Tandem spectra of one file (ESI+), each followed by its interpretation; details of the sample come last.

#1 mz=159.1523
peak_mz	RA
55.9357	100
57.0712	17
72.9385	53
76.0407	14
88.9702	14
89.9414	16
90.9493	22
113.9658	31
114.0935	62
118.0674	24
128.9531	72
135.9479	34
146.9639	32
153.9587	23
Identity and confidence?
Reads as inorganic or metal-containing ion. Observed at 3.2 min.

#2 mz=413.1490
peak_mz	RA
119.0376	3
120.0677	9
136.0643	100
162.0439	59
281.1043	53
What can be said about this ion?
Reads as metal adduct ion. Observed at 3.2 min.

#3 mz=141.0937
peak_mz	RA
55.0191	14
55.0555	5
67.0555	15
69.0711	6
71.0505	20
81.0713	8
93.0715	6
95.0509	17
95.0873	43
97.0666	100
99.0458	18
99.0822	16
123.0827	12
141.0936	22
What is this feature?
Mass differences fit C2H2O to 99.0822, C3H6 to 99.0458, CH2O2 to 95.0873, C2H6O to 95.0509. Observed at 3.3 min.

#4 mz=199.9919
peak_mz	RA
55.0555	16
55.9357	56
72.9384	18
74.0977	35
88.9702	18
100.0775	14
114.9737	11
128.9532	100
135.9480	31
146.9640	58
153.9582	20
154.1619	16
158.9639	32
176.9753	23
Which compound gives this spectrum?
Reads as inorganic or metal-containing ion. Observed at 3.6 min.

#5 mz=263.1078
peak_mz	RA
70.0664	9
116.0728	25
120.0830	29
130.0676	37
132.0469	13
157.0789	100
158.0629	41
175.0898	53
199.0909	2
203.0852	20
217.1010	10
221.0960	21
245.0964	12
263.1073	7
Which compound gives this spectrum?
Mass differences fit H2O to 245.0964, C2H2O to 221.0960. Observed at 3.6 min.

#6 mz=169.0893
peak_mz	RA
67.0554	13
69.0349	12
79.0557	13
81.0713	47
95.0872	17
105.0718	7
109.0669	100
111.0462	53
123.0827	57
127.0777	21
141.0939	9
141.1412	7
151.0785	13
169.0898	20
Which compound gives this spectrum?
Mass differences fit H2O to 151.0785, C2H2O to 127.0777, CH2O2 to 123.0827. Observed at 3.8 min.

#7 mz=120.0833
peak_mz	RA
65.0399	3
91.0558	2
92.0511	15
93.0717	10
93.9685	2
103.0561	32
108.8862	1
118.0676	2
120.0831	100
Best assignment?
Mass differences fit NH3 to 103.0561, HCN to 93.0717, C2H4 to 92.0511. Observed at 3.8 min.

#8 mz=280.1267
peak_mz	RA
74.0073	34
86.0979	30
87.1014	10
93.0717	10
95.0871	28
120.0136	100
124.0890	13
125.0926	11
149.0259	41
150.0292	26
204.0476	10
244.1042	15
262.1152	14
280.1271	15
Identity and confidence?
Mass differences fit H2O to 262.1152. Small ions: 150.0292 C6H4N3O2+. Observed at 3.9 min.

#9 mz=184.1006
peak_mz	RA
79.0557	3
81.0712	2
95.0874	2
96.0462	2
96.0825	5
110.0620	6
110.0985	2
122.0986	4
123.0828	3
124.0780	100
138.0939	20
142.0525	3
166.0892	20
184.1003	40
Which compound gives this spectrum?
Mass differences fit H2O to 166.0892, CH2O2 to 138.0939. Observed at 3.9 min.

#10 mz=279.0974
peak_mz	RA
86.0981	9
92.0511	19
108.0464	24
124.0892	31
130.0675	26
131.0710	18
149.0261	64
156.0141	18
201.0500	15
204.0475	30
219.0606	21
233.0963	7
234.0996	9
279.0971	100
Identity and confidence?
Best ion formula, uncertain: C13H15N2O5+. The call may need more than this one scan. Observed at 4.0 min.

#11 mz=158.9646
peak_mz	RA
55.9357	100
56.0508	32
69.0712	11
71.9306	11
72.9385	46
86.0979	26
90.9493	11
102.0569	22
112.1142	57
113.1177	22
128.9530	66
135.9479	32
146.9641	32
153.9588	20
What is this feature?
Reads as inorganic or metal-containing ion. Observed at 4.2 min.

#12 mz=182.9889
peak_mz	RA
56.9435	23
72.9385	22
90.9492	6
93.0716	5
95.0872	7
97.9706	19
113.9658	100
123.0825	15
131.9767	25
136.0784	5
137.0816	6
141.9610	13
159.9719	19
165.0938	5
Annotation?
Reads as inorganic or metal-containing ion. Observed at 4.2 min.

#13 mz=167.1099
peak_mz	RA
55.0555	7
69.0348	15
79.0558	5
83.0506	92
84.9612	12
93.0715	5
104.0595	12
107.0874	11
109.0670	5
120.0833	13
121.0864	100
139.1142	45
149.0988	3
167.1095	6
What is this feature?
Mass differences fit CO to 139.1142. Observed at 4.5 min.

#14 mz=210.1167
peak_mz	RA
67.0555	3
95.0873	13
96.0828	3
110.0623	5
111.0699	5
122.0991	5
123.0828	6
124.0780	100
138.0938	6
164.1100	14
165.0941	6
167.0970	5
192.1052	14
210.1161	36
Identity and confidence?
Mass differences fit H2O to 192.1052, CH2O2 to 164.1100. Observed at 4.6 min.

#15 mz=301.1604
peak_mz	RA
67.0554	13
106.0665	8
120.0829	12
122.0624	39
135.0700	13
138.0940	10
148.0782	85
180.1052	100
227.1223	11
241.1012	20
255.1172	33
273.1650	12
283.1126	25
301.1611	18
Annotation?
Mass differences fit CO to 273.1650, C2H6O to 255.1172. Observed at 4.8 min.

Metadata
Source: Mus musculus
Mass spectrometer: Q Exactive
Dataset: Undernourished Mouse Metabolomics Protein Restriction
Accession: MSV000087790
